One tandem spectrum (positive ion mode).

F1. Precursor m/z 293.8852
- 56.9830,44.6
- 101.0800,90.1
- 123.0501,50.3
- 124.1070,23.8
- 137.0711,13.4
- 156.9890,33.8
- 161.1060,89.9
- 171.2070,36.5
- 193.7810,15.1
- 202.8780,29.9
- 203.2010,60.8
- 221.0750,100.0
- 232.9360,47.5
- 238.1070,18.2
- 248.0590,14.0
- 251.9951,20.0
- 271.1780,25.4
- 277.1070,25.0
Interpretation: No formula scored well. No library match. It comes off at 56.7 min.

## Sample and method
Organism or sample type: Homo sapiens
Instrument: Orbitrap Eclipse
Material: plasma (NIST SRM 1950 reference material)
Method: MS/MS in quadrupole linear ion trap
Dataset: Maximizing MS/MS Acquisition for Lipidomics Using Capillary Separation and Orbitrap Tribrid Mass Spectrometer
Keywords: lipidomics, nanoLC, tribrid instrument
